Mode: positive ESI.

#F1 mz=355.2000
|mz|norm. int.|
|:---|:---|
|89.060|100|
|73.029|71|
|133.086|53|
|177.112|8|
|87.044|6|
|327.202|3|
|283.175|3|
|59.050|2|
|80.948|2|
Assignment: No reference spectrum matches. No confident formula. Small ions: 133.086 C6H13O3+, 89.060 C4H9O2+, 87.044 C4H7O2+, 73.029 C3H5O2+. RT = 2.0 min

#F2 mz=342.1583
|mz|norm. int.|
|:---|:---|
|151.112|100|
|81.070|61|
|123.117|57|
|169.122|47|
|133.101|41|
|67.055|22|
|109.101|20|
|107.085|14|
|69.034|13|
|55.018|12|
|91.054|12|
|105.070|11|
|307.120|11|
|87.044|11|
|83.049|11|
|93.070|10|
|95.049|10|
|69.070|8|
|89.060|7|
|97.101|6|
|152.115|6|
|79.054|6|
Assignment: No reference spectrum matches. Tentative formulas, best first: C13H28NO7S+ 0.13. Small ions: 169.122 C10H17O2+, 151.112 C10H15O+, 133.101 C10H13+, 123.117 C9H15+, 109.101 C8H13+, 107.085 C8H11+, 105.070 C8H9+, 97.101 C7H13+, 95.049 C6H7O+, 93.070 C7H9+, 91.054 C7H7+, 89.060 C4H9O2+, 87.044 C4H7O2+, 83.049 C5H7O+, 81.070 C6H9+, 79.054 C6H7+, 69.070 C5H9+, 69.034 C4H5O+, 67.055 C5H7+, 55.018 C3H3O+. RT = 2.1 min

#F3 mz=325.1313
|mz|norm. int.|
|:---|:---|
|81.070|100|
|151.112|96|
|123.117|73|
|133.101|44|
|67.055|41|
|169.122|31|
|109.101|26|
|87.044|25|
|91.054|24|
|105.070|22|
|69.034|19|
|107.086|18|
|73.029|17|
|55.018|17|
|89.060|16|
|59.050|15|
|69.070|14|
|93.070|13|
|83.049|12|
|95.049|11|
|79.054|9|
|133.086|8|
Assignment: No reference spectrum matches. Tentative formulas, best first: C13H25O7S+ 0.84. If right, neutral C13H24O7S, [M+H]+. Under C13H25O7S+: main product ions: 169.122 C10H17O2+, 151.112 C10H15O+, 133.101 C10H13+, 133.086 C6H13O3+, 123.117 C9H15+, 109.101 C8H13+, 107.086 C8H11+, 105.070 C8H9+, 95.049 C6H7O+, 93.070 C7H9+, 91.054 C7H7+, 89.060 C4H9O2+, 87.044 C4H7O2+, 83.049 C5H7O+, 81.070 C6H9+, 79.054 C6H7+, 73.029 C3H5O2+, 69.070 C5H9+, 69.034 C4H5O+, 67.055 C5H7+, 59.050 C3H7O+, 55.018 C3H3O+. RT = 2.1 min

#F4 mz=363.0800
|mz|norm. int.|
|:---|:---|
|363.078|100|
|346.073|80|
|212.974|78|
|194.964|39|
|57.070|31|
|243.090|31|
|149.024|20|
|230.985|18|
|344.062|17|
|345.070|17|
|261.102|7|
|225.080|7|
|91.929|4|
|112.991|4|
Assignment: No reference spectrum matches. No confident formula. Losses from the precursor: H2O to 345.070. Small ions: 57.070 C4H9+. RT = 2.1 min

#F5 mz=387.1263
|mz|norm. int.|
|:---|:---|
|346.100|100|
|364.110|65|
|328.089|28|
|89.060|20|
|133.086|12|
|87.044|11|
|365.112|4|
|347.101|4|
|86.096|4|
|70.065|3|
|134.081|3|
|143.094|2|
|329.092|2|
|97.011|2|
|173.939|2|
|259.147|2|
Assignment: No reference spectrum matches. No confident formula. Small ions: 133.086 C6H13O3+, 89.060 C4H9O2+, 87.044 C4H7O2+. RT = 2.1 min

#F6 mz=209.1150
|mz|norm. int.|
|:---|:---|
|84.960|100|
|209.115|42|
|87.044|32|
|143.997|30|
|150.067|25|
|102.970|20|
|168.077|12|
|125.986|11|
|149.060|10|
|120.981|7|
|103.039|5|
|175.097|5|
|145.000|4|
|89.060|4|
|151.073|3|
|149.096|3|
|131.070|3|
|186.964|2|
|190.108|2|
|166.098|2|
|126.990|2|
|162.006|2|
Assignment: Best ion formula, uncertain: C10H18NaO3+. This ion alone may not settle the call. Some main peaks are unassigned, so the spectrum may be mixed. RT = 2.1 min

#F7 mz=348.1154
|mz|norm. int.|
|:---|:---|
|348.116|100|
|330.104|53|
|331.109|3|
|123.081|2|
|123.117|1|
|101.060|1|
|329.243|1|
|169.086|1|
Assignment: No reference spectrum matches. Tentative formulas, best first: C17H16F2N3O3+ 0.78. If right, neutral C17H15F2N3O3, [M+H]+. Losses from the precursor: H2O to 330.104. RT = 2.1 min

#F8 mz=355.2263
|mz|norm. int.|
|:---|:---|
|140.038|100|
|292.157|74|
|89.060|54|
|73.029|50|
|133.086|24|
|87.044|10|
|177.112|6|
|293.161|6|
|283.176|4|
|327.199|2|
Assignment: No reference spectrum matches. No confident formula. Small ions: 133.086 C6H13O3+, 89.060 C4H9O2+, 87.044 C4H7O2+, 73.029 C3H5O2+. RT = 2.1 min

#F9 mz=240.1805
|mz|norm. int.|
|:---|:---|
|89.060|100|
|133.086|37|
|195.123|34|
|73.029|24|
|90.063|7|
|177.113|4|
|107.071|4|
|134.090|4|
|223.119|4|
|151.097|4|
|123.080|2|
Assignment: [M+NH4]+ of C10H22O5; best candidate, uncertain: 3,6,9,12-Tetraoxatetradecan-1-ol, CCOCCOCCOCCOCCO. Likely class: Organooxygen compounds. Confidence 0.54. RT = 2.1 min.
Peak formulas, by exact mass: 195.123: C8H19O5+ | 177.113: C8H17O4+ | 107.071: C4H11O3+ | 89.060: C4H9O2+ | 73.029: C3H5O2+
Possible structures for C10H22O5 [M+NH4]+ (probability): 3,6,9,12-Tetraoxatetradecan-1-ol, CCOCCOCCOCCOCCO: 54% | not listed: 46%

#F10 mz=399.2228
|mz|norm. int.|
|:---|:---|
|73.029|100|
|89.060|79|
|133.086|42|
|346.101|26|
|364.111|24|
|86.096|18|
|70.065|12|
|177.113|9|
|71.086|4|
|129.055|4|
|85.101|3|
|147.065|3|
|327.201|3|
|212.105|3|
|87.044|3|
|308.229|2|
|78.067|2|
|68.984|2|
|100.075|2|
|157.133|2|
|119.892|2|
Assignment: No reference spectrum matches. No confident formula. Small ions: 133.086 C6H13O3+, 89.060 C4H9O2+, 86.096 C5H12N+, 73.029 C3H5O2+, 70.065 C4H8N+. RT = 2.1 min

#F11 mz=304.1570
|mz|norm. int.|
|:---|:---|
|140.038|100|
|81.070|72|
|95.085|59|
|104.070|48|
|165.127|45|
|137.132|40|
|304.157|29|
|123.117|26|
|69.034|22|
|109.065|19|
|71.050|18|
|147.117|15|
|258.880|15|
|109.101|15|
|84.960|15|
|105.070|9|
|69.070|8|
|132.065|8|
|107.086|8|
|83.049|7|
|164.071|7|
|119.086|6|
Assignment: Best ion formula, uncertain: C14H26NO4S+. Confidence 0.79. RT = 2.2 min.
Peak formulas, by exact mass: 304.157: precursor | 165.127: C11H17O+ | 164.071: C9H10NO2+ | 147.117: C11H15+ | 140.038: C3H10NO3S+ | 137.132: C10H17+ | 132.065: C5H10NO3+ | 123.117: C9H15+ | 119.086: C9H11+ | 109.101: C8H13+ | 109.065: C7H9O+ | 107.086: C8H11+ | 105.070: C8H9+ | 104.070: C4H10NO2+ | 95.085: C7H11+ | 83.049: C5H7O+ | 81.070: C6H9+ | 71.050: C4H7O+ | 69.070: C5H9+ | 69.034: C4H5O+

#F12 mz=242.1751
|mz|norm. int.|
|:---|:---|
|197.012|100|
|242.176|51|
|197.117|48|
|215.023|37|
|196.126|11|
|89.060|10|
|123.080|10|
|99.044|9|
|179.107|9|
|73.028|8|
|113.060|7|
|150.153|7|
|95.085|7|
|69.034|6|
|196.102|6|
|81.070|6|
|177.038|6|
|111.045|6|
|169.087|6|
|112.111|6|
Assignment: Best ion formula, uncertain: C13H24NO3+. This scan alone may not settle the call. Some main peaks are unassigned, so the spectrum may be mixed. RT = 2.2 min

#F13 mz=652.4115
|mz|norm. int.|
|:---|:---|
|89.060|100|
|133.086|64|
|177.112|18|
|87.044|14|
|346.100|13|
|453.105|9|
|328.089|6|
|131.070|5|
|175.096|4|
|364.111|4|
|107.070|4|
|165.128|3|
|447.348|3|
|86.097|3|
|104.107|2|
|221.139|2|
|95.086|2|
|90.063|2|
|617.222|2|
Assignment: [M+NH4]+ of C28H58O15, probably HO-PEG14-OH, OCCOCCOCCOCCOCCOCCOCCOCCOCCOCCOCCOCCOCCOCCO. Likely class: Organooxygen compounds. Confidence 0.84. RT = 2.2 min.
Peak formulas, by exact mass: 346.100: C10H20NO12+ | 328.089: C10H18NO11+ | 177.112: C8H17O4+ | 133.086: C6H13O3+ | 131.070: C6H11O3+ | 89.060: C4H9O2+ | 87.044: C4H7O2+
Possible structures for C28H58O15 [M+NH4]+ (probability): HO-PEG14-OH, OCCOCCOCCOCCOCCOCCOCCOCCOCCOCCOCCOCCOCCOCCO: 84% | not listed: 16%

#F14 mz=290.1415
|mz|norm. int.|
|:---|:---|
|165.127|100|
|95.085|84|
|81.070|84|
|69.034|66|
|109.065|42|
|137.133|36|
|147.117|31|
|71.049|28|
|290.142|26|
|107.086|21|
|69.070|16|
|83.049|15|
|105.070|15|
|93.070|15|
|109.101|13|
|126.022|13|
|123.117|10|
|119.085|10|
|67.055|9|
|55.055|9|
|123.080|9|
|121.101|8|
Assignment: Ion C13H24NO4S+, likely [M+H]+ of C13H23NO4S; structure open. Confidence 0.85. RT = 2.2 min.
Peak formulas, by exact mass: 290.142: precursor | 165.127: C11H17O+ | 147.117: C11H15+ | 137.133: C10H17+ | 126.022: C2H8NO3S+ | 123.117: C9H15+ | 123.080: C8H11O+ | 121.101: C9H13+ | 119.085: C9H11+ | 109.101: C8H13+ | 109.065: C7H9O+ | 107.086: C8H11+ | 105.070: C8H9+ | 95.085: C7H11+ | 93.070: C7H9+ | 83.049: C5H7O+ | 81.070: C6H9+ | 71.049: C4H7O+ | 69.070: C5H9+ | 69.034: C4H5O+ | 67.055: C5H7+ | 55.055: C4H7+

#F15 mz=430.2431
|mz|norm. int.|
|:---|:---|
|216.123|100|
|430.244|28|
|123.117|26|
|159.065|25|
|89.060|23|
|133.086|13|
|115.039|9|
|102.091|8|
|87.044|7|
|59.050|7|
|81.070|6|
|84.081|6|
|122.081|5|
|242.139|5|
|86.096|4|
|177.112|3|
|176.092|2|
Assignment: [M+H]+ of C21H35NO8; best candidate, uncertain: COC(=O)CCC(=O)OCCN1C(C)(C)CC(OC(=O)CCC(=O)OC)CC1(C)C. Confidence 0.65. RT = 2.2 min.
Peak formulas, by exact mass: 430.244: precursor | 242.139: C12H20NO4+ | 216.123: C10H18NO4+ | 159.065: C7H11O4+ | 133.086: C6H13O3+ | 123.117: C9H15+ | 122.081: C4H12NO3+ | 115.039: C5H7O3+ | 102.091: C5H12NO+ | 89.060: C4H9O2+ | 87.044: C4H7O2+ | 86.096: C5H12N+ | 84.081: C5H10N+ | 81.070: C6H9+ | 59.050: C3H7O+
Possible structures for C21H35NO8 [M+H]+ (probability): COC(=O)CCC(=O)OCCN1C(C)(C)CC(OC(=O)CCC(=O)OC)CC1(C)C: 65% | not listed: 35%

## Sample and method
Source given for the study: environmental samples
Instrument: Q Exactive
Preparation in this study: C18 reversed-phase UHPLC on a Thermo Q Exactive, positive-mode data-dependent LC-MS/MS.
Sample: method: C18 reversed-phase UHPLC, Q Exactive, positive mode
Project: EMP 500 Metabolomics
